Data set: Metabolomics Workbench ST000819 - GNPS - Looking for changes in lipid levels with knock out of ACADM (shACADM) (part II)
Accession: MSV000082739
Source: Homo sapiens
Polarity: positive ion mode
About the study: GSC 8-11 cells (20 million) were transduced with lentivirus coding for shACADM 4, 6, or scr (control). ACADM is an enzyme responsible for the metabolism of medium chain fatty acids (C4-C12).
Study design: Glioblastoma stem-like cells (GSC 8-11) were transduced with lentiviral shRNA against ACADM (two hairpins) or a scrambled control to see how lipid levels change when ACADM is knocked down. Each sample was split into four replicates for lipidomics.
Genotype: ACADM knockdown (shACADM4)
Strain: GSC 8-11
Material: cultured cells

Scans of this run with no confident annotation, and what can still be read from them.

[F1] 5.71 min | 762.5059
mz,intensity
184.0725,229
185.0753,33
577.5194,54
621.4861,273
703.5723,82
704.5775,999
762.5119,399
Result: Composition C43H73NO8P+; not identified further.

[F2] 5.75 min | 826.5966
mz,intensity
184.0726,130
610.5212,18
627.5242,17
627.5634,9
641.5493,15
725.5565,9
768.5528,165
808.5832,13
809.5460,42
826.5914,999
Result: Tentatively the lipid PC 38:4;O (C46H84NO9P, [M+H]+). This scan alone may not settle the call.
Annotated peaks: 826.5914 precursor; 808.5832 C46H83NO8P+ (H2O lost); 768.5528 C43H79NO8P+ (C3H6O lost); 641.5493 C42H73O4+; 610.5212 C40H68NO3+; 184.0726 C5H15NO4P+

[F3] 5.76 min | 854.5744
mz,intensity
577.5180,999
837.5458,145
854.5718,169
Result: Likely formula C43H81O13P ([M+NH4]+, ion C43H85NO13P+). Likely class: Glycerophospholipids.
Annotated peaks: 854.5718 precursor; 837.5458 C43H82O13P+ (NH3 lost); 577.5180 C37H69O4+

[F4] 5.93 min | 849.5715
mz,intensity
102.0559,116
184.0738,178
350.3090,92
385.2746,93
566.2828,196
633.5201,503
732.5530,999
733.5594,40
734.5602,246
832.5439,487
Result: Losses from the precursor: NH3 to 832.5439. Low-mass fragments fit 102.0559 C4H8NO2+.

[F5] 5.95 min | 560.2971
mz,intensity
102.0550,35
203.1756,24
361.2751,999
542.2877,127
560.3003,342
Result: Losses from the precursor: H2O to 542.2877. Tentative formulas, best first: C32H43NNaO6+ (91% of fragment height).

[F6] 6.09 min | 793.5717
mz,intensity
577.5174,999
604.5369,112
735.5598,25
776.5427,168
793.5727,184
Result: Best ion formula, uncertain: C41H82N2O10P+. This ion alone may not settle the call.
Annotated peaks: 793.5727 precursor; 776.5427 C41H79NO10P+ (NH3 lost)

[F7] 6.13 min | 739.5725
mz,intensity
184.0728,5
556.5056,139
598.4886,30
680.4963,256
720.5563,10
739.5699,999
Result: Likely formula C40H81N2O6P ([M+Na]+, ion C40H81N2NaO6P+). Likely class: Sphingolipids.
Annotated peaks: 739.5699 precursor; 680.4963 C37H72NNaO6P+ (C3H9N lost)

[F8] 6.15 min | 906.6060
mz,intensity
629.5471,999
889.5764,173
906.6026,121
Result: Tentatively the lipid PI 38:3 (C47H85O13P, [M+NH4]+).
Annotated peaks: 906.6026 precursor; 889.5764 C47H86O13P+ (NH3 lost); 629.5471 C41H73O4+

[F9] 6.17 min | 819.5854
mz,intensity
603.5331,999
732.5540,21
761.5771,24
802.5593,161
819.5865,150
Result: Best ion formula, uncertain: C43H84N2O10P+.
Candidates for C43H80NO10P [M+NH4]+, with the chance of each: CCCCCCCCC=CCCCCCCCC(=O)OCC(COP(=O)(O)OCC(N)C(=O)OC)OC(=O)CCCCCCCC=CCCCCCCCC, p=46%; something else, p=54%
Annotated peaks: 819.5865 precursor; 802.5593 C43H81NO10P+ (NH3 lost)

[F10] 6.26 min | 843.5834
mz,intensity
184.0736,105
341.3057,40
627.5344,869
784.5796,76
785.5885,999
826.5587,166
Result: Best ion formula, uncertain: C45H84N2O10P+. This ion alone may not settle the call.
Annotated peaks: 826.5587 C45H81NO10P+ (NH3 lost); 184.0736 C5H15NO4P+

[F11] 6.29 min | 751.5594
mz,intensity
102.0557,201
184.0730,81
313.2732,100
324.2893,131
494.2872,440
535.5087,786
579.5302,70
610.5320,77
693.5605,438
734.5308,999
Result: Best ion formula, uncertain: C39H80N2O9P+.
Annotated peaks: 734.5308 C39H77NO9P+ (NH3 lost); 610.5320 C37H73NO3P+; 494.2872 C23H45NO8P+; 324.2893 C20H38NO2+; 313.2732 C19H37O3+; 184.0730 C5H15NO4P+; 102.0557 C4H8NO2+

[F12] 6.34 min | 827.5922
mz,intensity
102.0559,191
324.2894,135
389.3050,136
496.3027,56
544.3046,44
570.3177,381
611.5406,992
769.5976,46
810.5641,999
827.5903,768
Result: Best ion formula, uncertain: C45H84N2O9P+.
Annotated peaks: 827.5903 precursor; 810.5641 C45H81NO9P+ (NH3 lost); 570.3177 C29H49NO8P+; 544.3046 C27H47NO8P+; 496.3027 C23H47NO8P+; 389.3050 C25H41O3+; 324.2894 C20H38NO2+; 102.0559 C4H8NO2+

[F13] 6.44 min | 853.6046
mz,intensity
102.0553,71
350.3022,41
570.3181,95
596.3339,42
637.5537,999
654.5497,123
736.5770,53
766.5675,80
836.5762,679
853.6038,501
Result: Losses from the precursor: NH3 to 836.5762. Low-mass fragments fit 102.0553 C4H8NO2+.

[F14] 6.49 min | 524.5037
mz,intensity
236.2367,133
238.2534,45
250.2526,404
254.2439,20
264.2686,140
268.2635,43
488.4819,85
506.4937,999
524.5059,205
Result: Tentatively the lipid Cer 33:1;O2 (C33H65NO3, [M+H]+).
Annotated peaks: 524.5059 precursor; 506.4937 C33H64NO2+ (H2O lost); 488.4819 C33H62NO+ (2 H2O lost); 268.2635 C17H34NO+; 264.2686 C18H34N+; 250.2526 C17H32N+; 238.2534 C16H32N+; 236.2367 C16H30N+

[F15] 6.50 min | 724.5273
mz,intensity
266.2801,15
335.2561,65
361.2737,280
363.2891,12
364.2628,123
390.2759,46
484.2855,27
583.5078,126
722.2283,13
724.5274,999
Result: Tentatively the lipid PE O-36:5 (C41H74NO7P, [M+H]+).
Annotated peaks: 724.5274 precursor; 583.5078 C39H67O3+; 390.2759 C20H41NO4P+; 363.2891 C23H39O3+; 361.2737 C23H37O3+; 335.2561 C21H35O3+

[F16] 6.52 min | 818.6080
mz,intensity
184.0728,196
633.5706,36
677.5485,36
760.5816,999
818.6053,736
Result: Best ion formula, uncertain: C48H85NO7P+. This scan alone may not settle the call.

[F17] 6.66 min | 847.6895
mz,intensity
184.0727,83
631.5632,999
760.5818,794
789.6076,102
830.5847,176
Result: Best ion formula, uncertain: C47H96N2O8P+.

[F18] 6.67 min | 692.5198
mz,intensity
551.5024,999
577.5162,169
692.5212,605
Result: Tentatively the lipid PE 32:0 (C37H74NO8P, [M+H]+).
Annotated peaks: 692.5212 precursor; 551.5024 C35H67O4+

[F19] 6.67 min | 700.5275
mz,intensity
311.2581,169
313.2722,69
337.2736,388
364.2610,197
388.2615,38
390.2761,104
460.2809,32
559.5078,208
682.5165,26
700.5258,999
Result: Tentatively the lipid PE O-34:3 (C39H74NO7P, [M+H]+).
Annotated peaks: 700.5258 precursor; 682.5165 C39H73NO6P+ (H2O lost); 559.5078 C37H67O3+; 460.2809 C23H43NO6P+; 390.2761 C20H41NO4P+; 388.2615 C20H39NO4P+; 337.2736 C21H37O3+; 313.2722 C19H37O3+; 311.2581 C19H35O3+

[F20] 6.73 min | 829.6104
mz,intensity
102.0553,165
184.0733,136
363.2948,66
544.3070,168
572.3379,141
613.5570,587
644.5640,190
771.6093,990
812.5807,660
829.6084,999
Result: Losses from the precursor: NH3 to 812.5807. Low-mass fragments fit 102.0553 C4H8NO2+.

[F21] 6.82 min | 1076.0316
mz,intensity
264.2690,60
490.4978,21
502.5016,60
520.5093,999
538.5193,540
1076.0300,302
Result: Composition C68H135N2O6+; not identified further. Some main peaks are unassigned, so the spectrum may be mixed.

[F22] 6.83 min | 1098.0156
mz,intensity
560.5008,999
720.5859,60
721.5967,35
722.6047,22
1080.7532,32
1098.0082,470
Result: Composition C68H134N2NaO6+; not identified further. This ion alone may not settle the call. Some main peaks are unassigned, so the spectrum may be mixed.

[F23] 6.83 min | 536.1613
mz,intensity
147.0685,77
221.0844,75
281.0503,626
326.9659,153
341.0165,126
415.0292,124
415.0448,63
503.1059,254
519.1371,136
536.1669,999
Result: Likely siloxane background ion.

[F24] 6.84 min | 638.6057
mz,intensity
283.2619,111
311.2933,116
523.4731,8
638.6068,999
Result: Best ion formula, uncertain: C40H80NO4+. Likely class: Fatty Acyls.
Annotated peaks: 638.6068 precursor; 523.4731 C33H63O4+; 311.2933 C20H39O2+; 283.2619 C18H35O2+

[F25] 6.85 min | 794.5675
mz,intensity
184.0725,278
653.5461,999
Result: Composition C45H81NO8P+; not identified further.

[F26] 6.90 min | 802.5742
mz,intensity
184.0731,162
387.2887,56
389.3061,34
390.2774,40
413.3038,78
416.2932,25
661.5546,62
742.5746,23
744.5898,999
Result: Composition C47H81NO7P+; not identified further. This scan alone may not settle the call.

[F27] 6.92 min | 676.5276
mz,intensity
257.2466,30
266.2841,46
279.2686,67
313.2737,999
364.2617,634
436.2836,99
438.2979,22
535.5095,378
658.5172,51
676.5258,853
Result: Tentatively the lipid PE O-32:1 (C37H74NO7P, [M+H]+).
Annotated peaks: 676.5258 precursor; 658.5172 C37H73NO6P+ (H2O lost); 535.5095 C35H67O3+; 436.2836 C21H43NO6P+; 313.2737 C19H37O3+; 279.2686 C19H35O+; 266.2841 C18H36N+

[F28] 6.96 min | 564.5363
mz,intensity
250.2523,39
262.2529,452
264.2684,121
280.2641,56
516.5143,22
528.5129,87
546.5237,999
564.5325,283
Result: Tentatively the lipid Cer 36:2;O2 (C36H69NO3, [M+H]+).
Annotated peaks: 564.5325 precursor; 546.5237 C36H68NO2+ (H2O lost); 528.5129 C36H66NO+ (2 H2O lost); 280.2641 C18H34NO+; 264.2684 C18H34N+; 262.2529 C18H32N+

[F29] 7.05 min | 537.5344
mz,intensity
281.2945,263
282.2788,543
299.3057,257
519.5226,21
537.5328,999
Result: [M+H]+ of C34H68N2O2; probably N-[2-(hexadecanoylamino)ethyl]hexadecanamide, CCCCCCCCCCCCCCCC(=O)NCCNC(=O)CCCCCCCCCCCCCCC or a near isomer. Likely class: Fatty Acyls.
Candidates for C34H68N2O2 [M+H]+, with the chance of each: N-[2-(hexadecanoylamino)ethyl]hexadecanamide, CCCCCCCCCCCCCCCC(=O)NCCNC(=O)CCCCCCCCCCCCCCC, p=73%; 2-hexyl-N-[2-(2-hexyldecanoylamino)ethyl]decanamide, CCCCCCCCC(CCCCCC)C(=O)NCCNC(=O)C(CCCCCC)CCCCCCCC, p=4%; something else, p=23%
Annotated peaks: 537.5328 precursor; 299.3057 C18H39N2O+; 282.2788 C18H36NO+; 281.2945 C18H37N2+

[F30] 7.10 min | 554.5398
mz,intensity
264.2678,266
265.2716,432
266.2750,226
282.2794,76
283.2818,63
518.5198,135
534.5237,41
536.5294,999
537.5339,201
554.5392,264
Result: Best ion formula, uncertain: C35H70NO3+. The selected precursor is its M+2 isotope peak.
